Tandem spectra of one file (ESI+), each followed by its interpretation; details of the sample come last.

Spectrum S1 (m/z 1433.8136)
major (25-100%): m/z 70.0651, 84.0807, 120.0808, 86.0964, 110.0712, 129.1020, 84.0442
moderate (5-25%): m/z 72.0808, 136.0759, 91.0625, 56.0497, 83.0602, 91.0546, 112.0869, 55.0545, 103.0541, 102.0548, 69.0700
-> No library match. No formula scored well. Small ions: 136.0759 C8H10NO+, 129.1020 C6H13N2O+, 120.0808 C8H10N+, 112.0869 C5H10N3+, 110.0712 C5H8N3+, 103.0541 C8H7+, 102.0548 C4H8NO2+, 91.0546 C7H7+, 86.0964 C5H12N+, 84.0807 C5H10N+, 84.0442 C4H6NO+, 83.0602 C4H7N2+, 72.0808 C4H10N+, 70.0651 C4H8N+, 69.0700 C5H9+, 56.0497 C3H6N+, 55.0545 C4H7+. Possible markers: 136.0759 (tyrosine immonium), 120.0808 (phenylalanine immonium), 110.0712 (histidine immonium). It comes off at 358 s.

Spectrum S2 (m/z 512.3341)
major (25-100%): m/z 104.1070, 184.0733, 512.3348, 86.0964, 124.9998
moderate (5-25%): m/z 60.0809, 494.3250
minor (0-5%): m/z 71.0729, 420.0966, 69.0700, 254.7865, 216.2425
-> A weak lead: LPC 16:0;O, C24H50NO8P, [M+H]+. It comes off at 357 s.
Peaks:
  60.0809: C3H10N+
  86.0964: C5H12N+
  104.1070: C5H14NO+
  124.9998: C2H6O4P+
  184.0733: C5H15NO4P+
  494.3250: C24H49NO7P+ loss of H2O
  512.3348: precursor

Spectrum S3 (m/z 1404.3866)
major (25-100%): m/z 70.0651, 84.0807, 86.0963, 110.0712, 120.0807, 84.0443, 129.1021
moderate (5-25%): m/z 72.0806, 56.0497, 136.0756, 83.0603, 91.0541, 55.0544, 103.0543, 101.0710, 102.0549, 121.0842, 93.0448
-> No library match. No formula scored well. Small ions: 136.0756 C8H10NO+, 129.1021 C6H13N2O+, 120.0807 C8H10N+, 110.0712 C5H8N3+, 103.0543 C8H7+, 102.0549 C4H8NO2+, 101.0710 C4H9N2O+, 93.0448 C5H5N2+, 91.0541 C7H7+, 86.0963 C5H12N+, 84.0807 C5H10N+, 84.0443 C4H6NO+, 83.0603 C4H7N2+, 72.0806 C4H10N+, 70.0651 C4H8N+, 56.0497 C3H6N+, 55.0544 C4H7+. Possible markers: 136.0756 (tyrosine immonium), 120.0807 (phenylalanine immonium), 110.0712 (histidine immonium). It comes off at 353 s.

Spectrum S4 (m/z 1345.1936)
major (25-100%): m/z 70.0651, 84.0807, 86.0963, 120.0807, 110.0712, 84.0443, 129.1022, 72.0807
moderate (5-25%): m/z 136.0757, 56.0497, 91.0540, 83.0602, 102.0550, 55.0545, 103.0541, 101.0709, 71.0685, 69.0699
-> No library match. No formula scored well. Small ions: 136.0757 C8H10NO+, 129.1022 C6H13N2O+, 120.0807 C8H10N+, 110.0712 C5H8N3+, 103.0541 C8H7+, 102.0550 C4H8NO2+, 101.0709 C4H9N2O+, 91.0540 C7H7+, 86.0963 C5H12N+, 84.0807 C5H10N+, 84.0443 C4H6NO+, 83.0602 C4H7N2+, 72.0807 C4H10N+, 70.0651 C4H8N+, 69.0699 C5H9+, 56.0497 C3H6N+, 55.0545 C4H7+. Possible markers: 136.0757 (tyrosine immonium), 120.0807 (phenylalanine immonium), 110.0712 (histidine immonium). It comes off at 353 s.

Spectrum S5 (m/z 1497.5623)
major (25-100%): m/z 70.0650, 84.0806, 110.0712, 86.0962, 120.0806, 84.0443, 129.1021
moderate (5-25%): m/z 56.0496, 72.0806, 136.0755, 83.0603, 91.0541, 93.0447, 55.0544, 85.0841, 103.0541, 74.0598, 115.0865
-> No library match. No formula scored well. Small ions: 136.0755 C8H10NO+, 129.1021 C6H13N2O+, 120.0806 C8H10N+, 115.0865 C5H11N2O+, 110.0712 C5H8N3+, 103.0541 C8H7+, 93.0447 C5H5N2+, 91.0541 C7H7+, 86.0962 C5H12N+, 84.0806 C5H10N+, 84.0443 C4H6NO+, 83.0603 C4H7N2+, 74.0598 C3H8NO+, 72.0806 C4H10N+, 70.0650 C4H8N+, 56.0496 C3H6N+, 55.0544 C4H7+. Possible markers: 120.0806 (phenylalanine immonium), 110.0712 (histidine immonium), 86.0962 (leucine or isoleucine immonium). It comes off at 355 s.

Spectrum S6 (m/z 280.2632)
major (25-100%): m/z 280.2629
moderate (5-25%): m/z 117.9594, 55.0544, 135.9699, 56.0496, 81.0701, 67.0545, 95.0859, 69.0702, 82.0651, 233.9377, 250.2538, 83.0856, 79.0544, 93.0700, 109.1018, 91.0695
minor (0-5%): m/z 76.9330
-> Composition C18H34NO+; not identified further. It comes off at 381 s.
Peaks:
  55.0544: C4H7+
  56.0496: C3H6N+
  67.0545: C5H7+
  69.0702: C5H9+
  79.0544: C6H7+
  81.0701: C6H9+
  82.0651: C5H8N+
  83.0856: C6H11+
  93.0700: C7H9+
  95.0859: C7H11+
  109.1018: C8H13+
  280.2629: precursor

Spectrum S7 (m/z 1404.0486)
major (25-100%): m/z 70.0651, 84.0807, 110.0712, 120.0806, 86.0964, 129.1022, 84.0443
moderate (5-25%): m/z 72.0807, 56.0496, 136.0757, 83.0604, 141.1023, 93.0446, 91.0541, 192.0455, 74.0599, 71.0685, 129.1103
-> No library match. No formula scored well. Small ions: 141.1023 C7H13N2O+, 136.0757 C8H10NO+, 129.1022 C6H13N2O+, 120.0806 C8H10N+, 110.0712 C5H8N3+, 93.0446 C5H5N2+, 91.0541 C7H7+, 86.0964 C5H12N+, 84.0807 C5H10N+, 84.0443 C4H6NO+, 83.0604 C4H7N2+, 74.0599 C3H8NO+, 72.0807 C4H10N+, 70.0651 C4H8N+, 56.0496 C3H6N+. Possible markers: 120.0806 (phenylalanine immonium), 110.0712 (histidine immonium), 86.0964 (leucine or isoleucine immonium). It comes off at 365 s.

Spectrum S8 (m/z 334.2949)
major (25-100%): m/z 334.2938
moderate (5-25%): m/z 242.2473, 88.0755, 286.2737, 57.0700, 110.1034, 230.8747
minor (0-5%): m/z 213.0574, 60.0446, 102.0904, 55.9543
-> Ion formula probably C18H40NO4+. It comes off at 361 s.
Peaks:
  57.0700: C4H9+
  60.0446: C2H6NO+
  88.0755: C4H10NO+
  102.0904: C5H12NO+
  242.2473: C15H32NO+ loss of C3H8O3
  286.2737: C17H36NO2+ loss of CH4O2
  334.2938: precursor

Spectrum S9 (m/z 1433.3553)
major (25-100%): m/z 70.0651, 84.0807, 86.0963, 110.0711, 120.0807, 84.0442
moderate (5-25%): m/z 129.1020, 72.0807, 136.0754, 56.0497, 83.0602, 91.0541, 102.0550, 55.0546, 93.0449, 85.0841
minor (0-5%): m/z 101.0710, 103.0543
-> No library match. No formula scored well. Small ions: 136.0754 C8H10NO+, 129.1020 C6H13N2O+, 120.0807 C8H10N+, 110.0711 C5H8N3+, 102.0550 C4H8NO2+, 93.0449 C5H5N2+, 91.0541 C7H7+, 86.0963 C5H12N+, 84.0807 C5H10N+, 84.0442 C4H6NO+, 83.0602 C4H7N2+, 72.0807 C4H10N+, 70.0651 C4H8N+, 56.0497 C3H6N+, 55.0546 C4H7+. Possible markers: 120.0807 (phenylalanine immonium), 110.0711 (histidine immonium), 86.0963 (leucine or isoleucine immonium). It comes off at 356 s.

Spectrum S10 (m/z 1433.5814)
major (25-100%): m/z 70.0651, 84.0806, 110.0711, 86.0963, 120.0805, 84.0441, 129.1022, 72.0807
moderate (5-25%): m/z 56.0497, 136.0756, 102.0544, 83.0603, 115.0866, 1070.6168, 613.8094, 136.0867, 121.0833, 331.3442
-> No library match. No formula scored well. Small ions: 136.0867 C7H10N3+, 136.0756 C8H10NO+, 129.1022 C6H13N2O+, 120.0805 C8H10N+, 115.0866 C5H11N2O+, 110.0711 C5H8N3+, 102.0544 C4H8NO2+, 86.0963 C5H12N+, 84.0806 C5H10N+, 84.0441 C4H6NO+, 83.0603 C4H7N2+, 72.0807 C4H10N+, 70.0651 C4H8N+, 56.0497 C3H6N+. Possible markers: 136.0756 (tyrosine immonium), 120.0805 (phenylalanine immonium), 110.0711 (histidine immonium). It comes off at 375 s.

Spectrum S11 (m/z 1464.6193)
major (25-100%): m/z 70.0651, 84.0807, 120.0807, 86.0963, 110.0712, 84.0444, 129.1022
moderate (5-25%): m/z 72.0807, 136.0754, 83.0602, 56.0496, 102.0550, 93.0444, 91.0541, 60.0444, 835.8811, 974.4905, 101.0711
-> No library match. No formula scored well. Small ions: 136.0754 C8H10NO+, 129.1022 C6H13N2O+, 120.0807 C8H10N+, 110.0712 C5H8N3+, 102.0550 C4H8NO2+, 101.0711 C4H9N2O+, 93.0444 C5H5N2+, 91.0541 C7H7+, 86.0963 C5H12N+, 84.0807 C5H10N+, 84.0444 C4H6NO+, 83.0602 C4H7N2+, 72.0807 C4H10N+, 70.0651 C4H8N+, 60.0444 C2H6NO+, 56.0496 C3H6N+. Possible markers: 136.0754 (tyrosine immonium), 120.0807 (phenylalanine immonium), 110.0712 (histidine immonium). It comes off at 376 s.

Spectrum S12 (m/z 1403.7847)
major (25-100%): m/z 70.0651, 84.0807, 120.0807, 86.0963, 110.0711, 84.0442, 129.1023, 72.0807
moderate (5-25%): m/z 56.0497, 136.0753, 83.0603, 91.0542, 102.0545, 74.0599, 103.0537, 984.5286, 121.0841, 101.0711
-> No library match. No formula scored well. Small ions: 136.0753 C8H10NO+, 129.1023 C6H13N2O+, 120.0807 C8H10N+, 110.0711 C5H8N3+, 103.0537 C8H7+, 102.0545 C4H8NO2+, 101.0711 C4H9N2O+, 91.0542 C7H7+, 86.0963 C5H12N+, 84.0807 C5H10N+, 84.0442 C4H6NO+, 83.0603 C4H7N2+, 74.0599 C3H8NO+, 72.0807 C4H10N+, 70.0651 C4H8N+, 56.0497 C3H6N+. Possible markers: 136.0753 (tyrosine immonium), 120.0807 (phenylalanine immonium), 110.0711 (histidine immonium). It comes off at 354 s.

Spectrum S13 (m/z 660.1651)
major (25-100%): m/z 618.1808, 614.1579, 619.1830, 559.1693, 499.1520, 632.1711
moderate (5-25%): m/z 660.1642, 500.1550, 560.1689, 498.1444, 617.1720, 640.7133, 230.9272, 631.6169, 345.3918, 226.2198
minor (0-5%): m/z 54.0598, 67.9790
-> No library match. No formula scored well. Mass differences fit CO to 632.1711, CH2O2 to 614.1579. It comes off at 368 s.

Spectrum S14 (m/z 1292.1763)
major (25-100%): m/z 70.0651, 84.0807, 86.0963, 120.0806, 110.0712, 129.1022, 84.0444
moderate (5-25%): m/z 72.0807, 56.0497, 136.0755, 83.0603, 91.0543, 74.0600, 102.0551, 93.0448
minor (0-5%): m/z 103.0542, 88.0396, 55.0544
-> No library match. No formula scored well. Small ions: 136.0755 C8H10NO+, 129.1022 C6H13N2O+, 120.0806 C8H10N+, 110.0712 C5H8N3+, 102.0551 C4H8NO2+, 93.0448 C5H5N2+, 91.0543 C7H7+, 86.0963 C5H12N+, 84.0807 C5H10N+, 84.0444 C4H6NO+, 83.0603 C4H7N2+, 74.0600 C3H8NO+, 72.0807 C4H10N+, 70.0651 C4H8N+, 56.0497 C3H6N+. Possible markers: 120.0806 (phenylalanine immonium), 110.0712 (histidine immonium), 86.0963 (leucine or isoleucine immonium). It comes off at 350 s.

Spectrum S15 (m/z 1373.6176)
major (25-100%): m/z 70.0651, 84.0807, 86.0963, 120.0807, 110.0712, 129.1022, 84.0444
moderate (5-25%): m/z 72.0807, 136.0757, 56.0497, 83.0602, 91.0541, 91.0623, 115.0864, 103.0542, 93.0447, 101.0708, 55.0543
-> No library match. No formula scored well. Small ions: 136.0757 C8H10NO+, 129.1022 C6H13N2O+, 120.0807 C8H10N+, 115.0864 C5H11N2O+, 110.0712 C5H8N3+, 103.0542 C8H7+, 101.0708 C4H9N2O+, 93.0447 C5H5N2+, 91.0541 C7H7+, 86.0963 C5H12N+, 84.0807 C5H10N+, 84.0444 C4H6NO+, 83.0602 C4H7N2+, 72.0807 C4H10N+, 70.0651 C4H8N+, 56.0497 C3H6N+, 55.0543 C4H7+. Possible markers: 136.0757 (tyrosine immonium), 120.0807 (phenylalanine immonium), 110.0712 (histidine immonium). It comes off at 363 s.

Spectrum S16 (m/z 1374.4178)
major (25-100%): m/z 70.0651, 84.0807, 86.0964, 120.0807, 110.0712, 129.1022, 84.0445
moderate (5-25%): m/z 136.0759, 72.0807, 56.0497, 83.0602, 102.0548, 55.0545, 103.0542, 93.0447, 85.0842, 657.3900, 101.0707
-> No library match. No formula scored well. Small ions: 136.0759 C8H10NO+, 129.1022 C6H13N2O+, 120.0807 C8H10N+, 110.0712 C5H8N3+, 103.0542 C8H7+, 102.0548 C4H8NO2+, 101.0707 C4H9N2O+, 93.0447 C5H5N2+, 86.0964 C5H12N+, 84.0807 C5H10N+, 84.0445 C4H6NO+, 83.0602 C4H7N2+, 72.0807 C4H10N+, 70.0651 C4H8N+, 56.0497 C3H6N+, 55.0545 C4H7+. Possible markers: 136.0759 (tyrosine immonium), 120.0807 (phenylalanine immonium), 110.0712 (histidine immonium). It comes off at 358 s.

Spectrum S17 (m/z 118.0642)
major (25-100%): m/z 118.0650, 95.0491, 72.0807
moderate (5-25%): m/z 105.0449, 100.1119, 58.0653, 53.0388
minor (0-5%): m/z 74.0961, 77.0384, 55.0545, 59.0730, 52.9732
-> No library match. No formula scored well. Small ions: 77.0384 C6H5+, 55.0545 C4H7+, 53.0388 C4H5+. It comes off at 373 s.

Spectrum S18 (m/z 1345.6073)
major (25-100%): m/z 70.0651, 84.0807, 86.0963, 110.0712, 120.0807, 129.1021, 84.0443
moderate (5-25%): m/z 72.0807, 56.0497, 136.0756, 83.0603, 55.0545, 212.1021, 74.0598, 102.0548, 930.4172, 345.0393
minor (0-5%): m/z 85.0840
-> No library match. No formula scored well. Small ions: 136.0756 C8H10NO+, 129.1021 C6H13N2O+, 120.0807 C8H10N+, 110.0712 C5H8N3+, 102.0548 C4H8NO2+, 86.0963 C5H12N+, 84.0807 C5H10N+, 84.0443 C4H6NO+, 83.0603 C4H7N2+, 74.0598 C3H8NO+, 72.0807 C4H10N+, 70.0651 C4H8N+, 56.0497 C3H6N+, 55.0545 C4H7+. Possible markers: 136.0756 (tyrosine immonium), 120.0807 (phenylalanine immonium), 110.0712 (histidine immonium). It comes off at 367 s.

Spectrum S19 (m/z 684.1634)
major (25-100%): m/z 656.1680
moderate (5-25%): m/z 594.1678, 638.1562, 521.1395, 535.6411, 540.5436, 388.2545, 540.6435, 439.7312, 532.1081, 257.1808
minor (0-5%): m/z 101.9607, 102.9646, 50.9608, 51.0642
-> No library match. No formula scored well. Mass differences fit CO to 656.1680, CH2O2 to 638.1562. It comes off at 370 s.

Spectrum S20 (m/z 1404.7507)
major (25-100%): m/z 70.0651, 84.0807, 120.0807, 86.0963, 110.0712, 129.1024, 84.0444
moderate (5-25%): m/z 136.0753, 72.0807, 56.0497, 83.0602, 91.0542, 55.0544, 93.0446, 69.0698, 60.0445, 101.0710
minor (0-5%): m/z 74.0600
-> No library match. No formula scored well. Small ions: 136.0753 C8H10NO+, 129.1024 C6H13N2O+, 120.0807 C8H10N+, 110.0712 C5H8N3+, 101.0710 C4H9N2O+, 93.0446 C5H5N2+, 91.0542 C7H7+, 86.0963 C5H12N+, 84.0807 C5H10N+, 84.0444 C4H6NO+, 83.0602 C4H7N2+, 72.0807 C4H10N+, 70.0651 C4H8N+, 69.0698 C5H9+, 60.0445 C2H6NO+, 56.0497 C3H6N+, 55.0544 C4H7+. Possible markers: 136.0753 (tyrosine immonium), 120.0807 (phenylalanine immonium), 110.0712 (histidine immonium). It comes off at 358 s.

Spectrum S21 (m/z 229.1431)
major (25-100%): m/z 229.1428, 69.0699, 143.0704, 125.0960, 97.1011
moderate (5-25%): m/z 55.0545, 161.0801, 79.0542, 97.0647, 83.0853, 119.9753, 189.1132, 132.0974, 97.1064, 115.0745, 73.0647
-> Likely formula C12H20O4 ([M+H]+, ion C12H21O4+). It comes off at 377 s.
Ranked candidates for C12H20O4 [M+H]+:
  1,7-dioxacyclotetradecane-8,14-dione, O=C1CCCCCC(=O)OCCCCCO1, p=22%
  CC1(C)COC(=O)CCCCCC(=O)OC1 (in silico), p=5%
  none of these, p=73%
Peaks:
  55.0545: C4H7+
  69.0699: C5H9+
  73.0647: C4H9O+
  79.0542: C6H7+
  83.0853: C6H11+
  97.0647: C6H9O+
  97.1011: C7H13+
  115.0745: C6H11O2+
  125.0960: C8H13O+
  143.0704: C7H11O3+ loss of C5H10O
  161.0801: C7H13O4+ loss of C5H8
  229.1428: precursor

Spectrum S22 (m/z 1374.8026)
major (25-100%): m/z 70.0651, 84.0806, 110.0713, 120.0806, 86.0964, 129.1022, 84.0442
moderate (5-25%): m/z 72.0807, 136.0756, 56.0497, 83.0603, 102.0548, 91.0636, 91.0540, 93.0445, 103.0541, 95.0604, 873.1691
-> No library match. No formula scored well. Small ions: 136.0756 C8H10NO+, 129.1022 C6H13N2O+, 120.0806 C8H10N+, 110.0713 C5H8N3+, 103.0541 C8H7+, 102.0548 C4H8NO2+, 95.0604 C5H7N2+, 93.0445 C5H5N2+, 91.0540 C7H7+, 86.0964 C5H12N+, 84.0806 C5H10N+, 84.0442 C4H6NO+, 83.0603 C4H7N2+, 72.0807 C4H10N+, 70.0651 C4H8N+, 56.0497 C3H6N+. Possible markers: 136.0756 (tyrosine immonium), 120.0806 (phenylalanine immonium), 110.0713 (histidine immonium). It comes off at 364 s.

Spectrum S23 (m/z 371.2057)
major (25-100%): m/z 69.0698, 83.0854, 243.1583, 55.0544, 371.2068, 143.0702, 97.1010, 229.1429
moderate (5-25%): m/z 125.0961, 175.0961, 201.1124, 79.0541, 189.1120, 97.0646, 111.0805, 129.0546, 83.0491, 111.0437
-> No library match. Candidate ion formulas, none certain: C19H31O7+ (score 0.88, explains 100%). If C19H31O7+: peaks explained: 243.1583 C13H23O4+, 229.1429 C12H21O4+, 201.1124 C10H17O4+, 189.1120 C9H17O4+, 175.0961 C8H15O4+, 143.0702 C7H11O3+, 129.0546 C6H9O3+, 125.0961 C8H13O+, 111.0805 C7H11O+, 111.0437 C6H7O2+, 97.1010 C7H13+, 97.0646 C6H9O+, 83.0854 C6H11+, 83.0491 C5H7O+, 79.0541 C6H7+, 69.0698 C5H9+, 55.0544 C4H7+. It comes off at 352 s.

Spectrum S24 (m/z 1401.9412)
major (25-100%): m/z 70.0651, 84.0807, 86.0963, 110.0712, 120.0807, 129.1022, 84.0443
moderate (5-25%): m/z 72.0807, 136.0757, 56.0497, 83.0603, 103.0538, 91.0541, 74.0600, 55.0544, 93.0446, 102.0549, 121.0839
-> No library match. No formula scored well. Small ions: 136.0757 C8H10NO+, 129.1022 C6H13N2O+, 120.0807 C8H10N+, 110.0712 C5H8N3+, 103.0538 C8H7+, 102.0549 C4H8NO2+, 93.0446 C5H5N2+, 91.0541 C7H7+, 86.0963 C5H12N+, 84.0807 C5H10N+, 84.0443 C4H6NO+, 83.0603 C4H7N2+, 74.0600 C3H8NO+, 72.0807 C4H10N+, 70.0651 C4H8N+, 56.0497 C3H6N+, 55.0544 C4H7+. Possible markers: 136.0757 (tyrosine immonium), 120.0807 (phenylalanine immonium), 110.0712 (histidine immonium). It comes off at 349 s.

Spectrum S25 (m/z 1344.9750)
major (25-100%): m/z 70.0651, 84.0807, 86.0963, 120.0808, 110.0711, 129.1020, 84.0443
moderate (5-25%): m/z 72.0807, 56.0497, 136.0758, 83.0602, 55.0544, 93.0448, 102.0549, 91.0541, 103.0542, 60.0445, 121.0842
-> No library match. No formula scored well. Small ions: 136.0758 C8H10NO+, 129.1020 C6H13N2O+, 120.0808 C8H10N+, 110.0711 C5H8N3+, 103.0542 C8H7+, 102.0549 C4H8NO2+, 93.0448 C5H5N2+, 91.0541 C7H7+, 86.0963 C5H12N+, 84.0807 C5H10N+, 84.0443 C4H6NO+, 83.0602 C4H7N2+, 72.0807 C4H10N+, 70.0651 C4H8N+, 60.0445 C2H6NO+, 56.0497 C3H6N+, 55.0544 C4H7+. Possible markers: 120.0808 (phenylalanine immonium), 110.0711 (histidine immonium), 86.0963 (leucine or isoleucine immonium). It comes off at 362 s.

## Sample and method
Source: Mus musculus
Mass spectrometer: Q Exactive
Extract: 70% methanol
Material: blood serum
Study: BAAT knockout mouse metabolome
Accession: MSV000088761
